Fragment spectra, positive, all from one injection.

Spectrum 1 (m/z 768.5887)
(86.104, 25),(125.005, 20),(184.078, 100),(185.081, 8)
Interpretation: Probably PC O-36:4, C44H82NO7P, as [M+H]+. Estimated probability 0.78. It comes off at 369 s.
Peak assignments: 184.078: C12H10NO+

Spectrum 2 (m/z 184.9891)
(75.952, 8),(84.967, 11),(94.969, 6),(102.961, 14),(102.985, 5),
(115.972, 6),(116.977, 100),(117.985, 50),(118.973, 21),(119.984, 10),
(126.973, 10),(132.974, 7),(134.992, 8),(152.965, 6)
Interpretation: Likely inorganic or metal-containing ion. Estimated probability 0.80. It comes off at 373 s.

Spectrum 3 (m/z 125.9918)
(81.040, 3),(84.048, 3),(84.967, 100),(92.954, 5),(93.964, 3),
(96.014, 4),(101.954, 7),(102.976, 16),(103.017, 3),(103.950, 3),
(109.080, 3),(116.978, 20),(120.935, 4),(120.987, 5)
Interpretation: Likely inorganic or metal-containing ion. Estimated probability 0.80. It comes off at 375 s.

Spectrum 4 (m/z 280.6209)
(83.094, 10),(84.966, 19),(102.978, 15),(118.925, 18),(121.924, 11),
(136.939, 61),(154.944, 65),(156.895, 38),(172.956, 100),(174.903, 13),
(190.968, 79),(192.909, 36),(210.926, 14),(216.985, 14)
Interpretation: Likely inorganic or metal-containing ion. This scan alone may not settle the call. Estimated probability 0.78. It comes off at 375 s.

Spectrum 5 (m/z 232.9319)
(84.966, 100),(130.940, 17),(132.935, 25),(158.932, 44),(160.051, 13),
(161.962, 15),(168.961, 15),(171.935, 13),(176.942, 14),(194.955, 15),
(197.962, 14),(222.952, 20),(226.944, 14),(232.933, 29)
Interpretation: Likely inorganic or metal-containing ion. This scan alone may not settle the call. Estimated probability 0.78. It comes off at 380 s.

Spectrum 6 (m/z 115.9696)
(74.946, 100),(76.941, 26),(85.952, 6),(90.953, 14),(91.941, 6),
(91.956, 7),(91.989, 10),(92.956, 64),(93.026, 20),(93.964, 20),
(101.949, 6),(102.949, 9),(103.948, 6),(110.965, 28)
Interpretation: Likely inorganic or metal-containing ion. Estimated probability 0.80. It comes off at 383 s.

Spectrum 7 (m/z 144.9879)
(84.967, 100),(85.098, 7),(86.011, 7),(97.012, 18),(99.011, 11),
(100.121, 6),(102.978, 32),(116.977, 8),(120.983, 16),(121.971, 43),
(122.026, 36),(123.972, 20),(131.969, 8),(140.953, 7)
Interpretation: Likely inorganic or metal-containing ion. Estimated probability 0.80. It comes off at 385 s.

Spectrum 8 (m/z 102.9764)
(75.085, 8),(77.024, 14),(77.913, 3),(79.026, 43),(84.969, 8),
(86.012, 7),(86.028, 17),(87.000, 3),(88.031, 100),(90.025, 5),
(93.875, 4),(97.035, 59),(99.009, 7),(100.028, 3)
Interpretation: No annotation. It comes off at 388 s.

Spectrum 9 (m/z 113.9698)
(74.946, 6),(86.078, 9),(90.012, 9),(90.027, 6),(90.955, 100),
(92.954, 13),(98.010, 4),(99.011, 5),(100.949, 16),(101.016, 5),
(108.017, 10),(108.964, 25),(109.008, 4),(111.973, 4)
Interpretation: Likely inorganic or metal-containing ion. This scan alone may not settle the call. Estimated probability 0.78. It comes off at 389 s.

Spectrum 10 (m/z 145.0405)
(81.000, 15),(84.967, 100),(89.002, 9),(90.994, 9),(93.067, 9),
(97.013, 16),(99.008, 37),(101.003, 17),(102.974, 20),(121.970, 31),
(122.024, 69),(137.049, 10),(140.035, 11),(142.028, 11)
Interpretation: Unknown. It comes off at 390 s.

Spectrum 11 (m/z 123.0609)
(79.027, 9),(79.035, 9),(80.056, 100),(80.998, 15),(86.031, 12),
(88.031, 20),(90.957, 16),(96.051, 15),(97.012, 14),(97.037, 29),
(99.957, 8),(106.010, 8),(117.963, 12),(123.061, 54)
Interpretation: Losses from the precursor: HCN to 96.051, HNCO to 80.056. It comes off at 392 s.

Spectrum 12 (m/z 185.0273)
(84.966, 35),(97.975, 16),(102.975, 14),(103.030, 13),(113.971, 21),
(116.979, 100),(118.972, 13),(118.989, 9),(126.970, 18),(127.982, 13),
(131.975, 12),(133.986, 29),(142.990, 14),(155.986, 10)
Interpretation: Likely inorganic or metal-containing ion. This scan alone may not settle the call. Estimated probability 0.78. It comes off at 392 s.

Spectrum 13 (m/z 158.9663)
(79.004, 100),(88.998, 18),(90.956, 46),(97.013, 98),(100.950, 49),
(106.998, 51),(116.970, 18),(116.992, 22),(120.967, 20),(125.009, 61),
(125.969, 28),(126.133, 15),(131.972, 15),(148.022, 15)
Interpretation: Likely inorganic or metal-containing ion. This scan alone may not settle the call. Estimated probability 0.78. It comes off at 395 s.

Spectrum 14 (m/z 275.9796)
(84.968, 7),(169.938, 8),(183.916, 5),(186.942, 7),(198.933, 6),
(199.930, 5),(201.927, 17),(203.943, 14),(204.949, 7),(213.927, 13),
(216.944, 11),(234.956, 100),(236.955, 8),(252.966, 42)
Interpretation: Likely inorganic or metal-containing ion. Estimated probability 0.80. It comes off at 404 s.

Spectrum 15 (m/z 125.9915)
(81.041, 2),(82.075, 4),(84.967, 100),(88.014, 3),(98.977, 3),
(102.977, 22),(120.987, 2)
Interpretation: Likely inorganic or metal-containing ion. Estimated probability 0.80. It comes off at 409 s.

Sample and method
Species: Mus musculus
Acquired on: impact
Treatment: Leishmania major infection
Time: 8 weeks post-infection
Extract: aqueous (50% methanol)
Material: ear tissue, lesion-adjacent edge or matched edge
Dataset: Leishmania major ear infection Apr 2017
Tags: cutaneous leishmaniasis, ear
Repository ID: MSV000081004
